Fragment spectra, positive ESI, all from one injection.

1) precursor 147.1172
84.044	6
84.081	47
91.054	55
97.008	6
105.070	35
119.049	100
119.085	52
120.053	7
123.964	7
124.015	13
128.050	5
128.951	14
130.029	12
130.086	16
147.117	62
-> Precursor loses C2H4 to 119.085, C3H6 to 105.070, C4H8 to 91.054. By mass alone: 119.085 C9H11+, 105.070 C8H9+, 91.054 C7H7+. Retention 158 s.

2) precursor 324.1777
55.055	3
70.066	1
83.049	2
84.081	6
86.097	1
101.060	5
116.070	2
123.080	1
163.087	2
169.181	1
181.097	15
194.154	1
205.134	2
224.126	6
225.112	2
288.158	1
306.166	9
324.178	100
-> Best ion formula, uncertain: C15H27NNaO5+. This scan alone may not settle the call. Retention 159 s.

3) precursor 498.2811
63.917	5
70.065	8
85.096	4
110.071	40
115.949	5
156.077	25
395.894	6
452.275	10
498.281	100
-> Best ion formula, uncertain: C24H40N3O8+. This scan alone may not settle the call. Retention 159 s.
Fragment ions: 70.065 C4H8N+; 110.071 C5H8N3+; 156.077 C6H10N3O2+; 452.275 C23H38N3O6+ loss of CH2O2; 498.281 C24H40N3O8+ (precursor)

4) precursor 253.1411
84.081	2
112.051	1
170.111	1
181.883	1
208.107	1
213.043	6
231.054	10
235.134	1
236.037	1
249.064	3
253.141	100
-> By mass alone: 112.051 C4H6N3O+, 84.081 C5H10N+. Retention 161 s.

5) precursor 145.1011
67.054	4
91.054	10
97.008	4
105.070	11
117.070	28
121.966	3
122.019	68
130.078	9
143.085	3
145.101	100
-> The ion is C11H13+. Retention 162 s.

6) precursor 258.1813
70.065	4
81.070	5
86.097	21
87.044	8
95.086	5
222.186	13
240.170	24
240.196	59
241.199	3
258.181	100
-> Precursor loses H2O to 240.170. By mass alone: 95.086 C7H11+, 87.044 C4H7O2+, 86.097 C5H12N+, 81.070 C6H9+, 70.065 C4H8N+. Retention 162 s.

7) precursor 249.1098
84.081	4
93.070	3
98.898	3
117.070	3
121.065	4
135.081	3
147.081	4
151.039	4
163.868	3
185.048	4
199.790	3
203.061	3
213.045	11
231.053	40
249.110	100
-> By mass alone: 135.081 C9H11O+, 93.070 C7H9+, 84.081 C5H10N+. Retention 163 s.

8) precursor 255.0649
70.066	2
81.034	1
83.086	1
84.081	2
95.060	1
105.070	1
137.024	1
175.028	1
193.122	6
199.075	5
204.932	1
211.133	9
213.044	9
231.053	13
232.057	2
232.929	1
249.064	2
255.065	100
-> By mass alone: 105.070 C8H9+, 84.081 C5H10N+, 83.086 C6H11+, 81.034 C5H5O+, 70.066 C4H8N+. Retention 164 s.

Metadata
Sample origin: Mus musculus
MS platform: Q Exactive
Preparation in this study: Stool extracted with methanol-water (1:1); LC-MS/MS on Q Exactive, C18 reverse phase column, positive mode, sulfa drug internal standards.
Run details: latitude and longitude as deposited: 42.06 N, 87.67 W; extract: methanol-water (1:1); material: stool; treatment: BBS (control); method: C18 reverse phase, positive mode, Q Exactive; sleep: ad libitum; strain: C57BL/6N; time: surgery
Data set: ONR Primary - Stool
Keywords: sleep, GNPS, ONR, Stool, Metabolomics
Accession: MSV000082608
